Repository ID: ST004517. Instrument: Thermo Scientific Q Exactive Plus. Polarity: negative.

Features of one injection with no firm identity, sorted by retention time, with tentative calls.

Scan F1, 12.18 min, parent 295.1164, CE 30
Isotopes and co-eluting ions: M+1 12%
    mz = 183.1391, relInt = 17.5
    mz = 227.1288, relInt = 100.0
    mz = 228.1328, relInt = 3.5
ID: Tentatively the lipid FA 12:2;O2 (C12H20O4, [M-H+HCOONa]-). This ion alone may not settle the call. (p = 0.64).
Peaks: m/z 183.1391 C11H19O2- | m/z 227.1288 C12H19O4- (CHNaO2 lost)

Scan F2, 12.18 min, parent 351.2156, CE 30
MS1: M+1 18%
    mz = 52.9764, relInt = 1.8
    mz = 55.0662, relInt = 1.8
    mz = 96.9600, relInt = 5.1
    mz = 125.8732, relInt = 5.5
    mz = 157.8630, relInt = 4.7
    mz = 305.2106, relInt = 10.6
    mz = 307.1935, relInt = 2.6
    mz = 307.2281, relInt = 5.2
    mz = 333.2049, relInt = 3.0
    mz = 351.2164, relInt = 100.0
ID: Ion formula C18H32NaO5-; adduct and structure open. This ion alone may not settle the call.

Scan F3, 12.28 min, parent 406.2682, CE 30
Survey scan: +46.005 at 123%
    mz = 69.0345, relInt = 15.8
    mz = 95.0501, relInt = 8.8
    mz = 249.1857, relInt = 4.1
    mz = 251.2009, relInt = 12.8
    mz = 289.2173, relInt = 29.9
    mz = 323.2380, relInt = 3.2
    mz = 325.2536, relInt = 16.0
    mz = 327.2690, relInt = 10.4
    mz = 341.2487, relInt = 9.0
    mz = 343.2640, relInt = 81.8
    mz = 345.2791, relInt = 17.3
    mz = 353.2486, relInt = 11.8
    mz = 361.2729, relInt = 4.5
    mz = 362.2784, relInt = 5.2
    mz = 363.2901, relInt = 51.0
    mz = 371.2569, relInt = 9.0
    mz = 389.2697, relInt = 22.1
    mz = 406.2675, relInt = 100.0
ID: Likely formula C24H38O5 ([M-H]-, ion C24H37O5-). The selected precursor is its M+1 isotope peak. (p = 0.84)

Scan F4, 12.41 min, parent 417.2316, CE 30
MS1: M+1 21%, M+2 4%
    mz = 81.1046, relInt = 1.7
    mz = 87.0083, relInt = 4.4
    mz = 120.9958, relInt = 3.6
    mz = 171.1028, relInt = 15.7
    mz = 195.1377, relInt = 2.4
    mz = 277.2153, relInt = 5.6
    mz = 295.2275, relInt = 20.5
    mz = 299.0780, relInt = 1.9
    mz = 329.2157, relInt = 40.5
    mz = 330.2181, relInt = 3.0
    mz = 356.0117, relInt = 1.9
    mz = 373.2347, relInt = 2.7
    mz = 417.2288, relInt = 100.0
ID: Ranked ion formulas (unconfirmed): C23H34N2O3P- (score 0.65, explains 62%). If right, neutral C23H35N2O3P, [M-H]-.

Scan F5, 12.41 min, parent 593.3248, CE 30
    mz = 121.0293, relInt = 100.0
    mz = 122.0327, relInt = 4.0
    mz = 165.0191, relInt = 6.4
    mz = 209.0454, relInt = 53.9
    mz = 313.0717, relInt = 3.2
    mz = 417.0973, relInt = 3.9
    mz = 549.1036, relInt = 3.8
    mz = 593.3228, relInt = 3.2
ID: Ranked ion formulas (unconfirmed): C34H45N2O7- (score 0.13, explains 81%). The spectrum may be mixed.

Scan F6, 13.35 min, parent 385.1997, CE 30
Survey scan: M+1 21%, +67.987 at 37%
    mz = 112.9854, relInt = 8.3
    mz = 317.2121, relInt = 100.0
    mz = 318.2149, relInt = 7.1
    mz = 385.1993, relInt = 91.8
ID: Tentative composition C21H30NaO5-. This ion alone may not settle the call. (p = 0.71).
Peaks: m/z 112.9854 C2H2NaO4- | m/z 317.2121 C20H29O3- (CHNaO2 lost) | m/z 385.1993 precursor

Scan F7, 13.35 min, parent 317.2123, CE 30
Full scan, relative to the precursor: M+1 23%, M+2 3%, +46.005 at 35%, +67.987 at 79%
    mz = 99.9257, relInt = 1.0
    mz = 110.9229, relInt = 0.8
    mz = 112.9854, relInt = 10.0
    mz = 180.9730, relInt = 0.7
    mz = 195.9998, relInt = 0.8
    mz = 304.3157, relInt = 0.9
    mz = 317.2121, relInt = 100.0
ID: Tentative composition C20H29O3-.

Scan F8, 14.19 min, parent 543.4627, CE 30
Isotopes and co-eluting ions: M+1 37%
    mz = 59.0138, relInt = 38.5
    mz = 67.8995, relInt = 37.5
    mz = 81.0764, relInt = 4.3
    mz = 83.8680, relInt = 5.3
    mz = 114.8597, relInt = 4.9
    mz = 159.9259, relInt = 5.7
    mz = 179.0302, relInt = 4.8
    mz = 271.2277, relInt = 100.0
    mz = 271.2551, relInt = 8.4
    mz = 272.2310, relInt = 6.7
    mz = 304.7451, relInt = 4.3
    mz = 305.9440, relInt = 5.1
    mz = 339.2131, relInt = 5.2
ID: Tentative composition C32H63O6-. (p = 0.75).
Peaks: m/z 59.0138 C2H3O2- | m/z 271.2277 C16H31O3-

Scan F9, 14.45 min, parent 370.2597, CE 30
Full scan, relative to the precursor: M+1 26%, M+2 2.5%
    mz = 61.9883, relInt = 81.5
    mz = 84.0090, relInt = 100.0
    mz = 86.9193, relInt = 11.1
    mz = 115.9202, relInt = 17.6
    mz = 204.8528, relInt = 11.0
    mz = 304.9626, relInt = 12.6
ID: Tentative composition C20H36NO5-. (p = 0.80).
Peaks: m/z 84.0090 C3H2NO2-

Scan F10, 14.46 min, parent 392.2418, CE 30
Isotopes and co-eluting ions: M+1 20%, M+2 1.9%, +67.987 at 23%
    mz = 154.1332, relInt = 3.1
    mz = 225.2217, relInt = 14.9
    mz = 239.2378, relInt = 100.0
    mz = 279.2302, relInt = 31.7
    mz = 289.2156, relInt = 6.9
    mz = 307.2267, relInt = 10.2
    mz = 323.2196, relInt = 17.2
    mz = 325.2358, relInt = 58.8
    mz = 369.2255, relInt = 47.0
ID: Tentative composition C20H35NNaO5-. This ion alone may not settle the call. (p = 0.78).
Peaks: m/z 225.2217 C15H29O- | m/z 239.2378 C16H31O- | m/z 279.2302 C16H32NaO2- | m/z 289.2156 C17H30NaO2- | m/z 307.2267 C19H31O3- (CH4NNaO2 lost) | m/z 323.2196 C17H32NaO4- (C3H3NO lost) | m/z 325.2358 C17H34NaO4- (C3HNO lost)

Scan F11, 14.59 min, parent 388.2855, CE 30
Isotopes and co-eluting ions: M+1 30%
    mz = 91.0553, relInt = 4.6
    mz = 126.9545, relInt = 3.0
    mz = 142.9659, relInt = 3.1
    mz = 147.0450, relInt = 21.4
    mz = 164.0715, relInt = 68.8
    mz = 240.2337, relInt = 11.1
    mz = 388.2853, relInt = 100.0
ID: [M-H]- of C24H39NO3; a weak lead is Phe-C15:0, CCCCCCCCCCCCCCC(=O)NC(Cc1ccccc1)C(=O)O or something close to it. (p = 0.60).
Possible structures for C24H39NO3 [M-H]- (probability): 0.60 Phe-C15:0, CCCCCCCCCCCCCCC(=O)NC(Cc1ccccc1)C(=O)O | 0.40 other
Peaks: m/z 91.0553 C7H7- | m/z 147.0450 C9H7O2- | m/z 164.0715 C9H10NO2- | m/z 240.2337 C15H30NO- | m/z 388.2853 precursor

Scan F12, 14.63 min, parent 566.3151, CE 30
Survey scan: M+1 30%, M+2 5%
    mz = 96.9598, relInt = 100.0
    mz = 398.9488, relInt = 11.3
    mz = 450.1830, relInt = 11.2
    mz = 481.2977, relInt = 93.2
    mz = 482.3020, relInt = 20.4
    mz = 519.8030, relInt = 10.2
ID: Ranked ion formulas (unconfirmed): C30H48NO7S- (score 0.10, explains 71%).

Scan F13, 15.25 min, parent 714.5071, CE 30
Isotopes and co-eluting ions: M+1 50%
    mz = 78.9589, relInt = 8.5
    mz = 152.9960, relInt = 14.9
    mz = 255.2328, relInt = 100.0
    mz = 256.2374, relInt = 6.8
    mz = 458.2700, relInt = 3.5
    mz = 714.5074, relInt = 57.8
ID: Likely formula C39H74NO8P ([M-H]-, ion C39H73NO8P-). (p = 0.99).
Possible structures for C39H74NO8P [M-H]- (probability): 0.17 LNAPE 16:0/N-18:2, CCCCCC=CCC=CCCCCCCCC(=O)NCCOP(=O)(O)OCC(O)COC(=O)CCCCCCCCCCCCCCC | 0.04 CCCC=CCC=CCCCCCCCC(=O)NCCOP(=O)(O)OCC(O)COC(=O)CCCCCCCCCCCCCCCCC | 0.04 CCCCC=CCC=CCCCCCCCC(=O)NCCOP(=O)(O)OCC(O)COC(=O)CCCCCCCCCCCCCCCC | 0.04 CCCCCCC=CCC=CCCCCCCCC(=O)NCCOP(=O)(O)OCC(O)COC(=O)CCCCCCCCCCCCCC | 0.71 other
Peaks: m/z 78.9589 O3P- | m/z 152.9960 C3H6O5P- | m/z 255.2328 C16H31O2- | m/z 714.5074 precursor

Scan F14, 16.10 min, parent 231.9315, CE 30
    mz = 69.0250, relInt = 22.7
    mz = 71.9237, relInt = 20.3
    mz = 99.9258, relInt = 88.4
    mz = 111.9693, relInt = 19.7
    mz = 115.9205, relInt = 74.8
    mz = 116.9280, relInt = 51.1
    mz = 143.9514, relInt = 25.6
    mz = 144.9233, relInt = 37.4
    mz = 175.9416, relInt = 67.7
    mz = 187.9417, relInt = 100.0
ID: Reads as inorganic or metal-containing ion. (p = 0.80)

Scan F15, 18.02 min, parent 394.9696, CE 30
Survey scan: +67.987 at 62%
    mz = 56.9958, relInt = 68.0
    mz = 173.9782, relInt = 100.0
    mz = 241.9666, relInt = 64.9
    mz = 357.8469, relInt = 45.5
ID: Reads as inorganic or metal-containing ion. (p = 0.65)
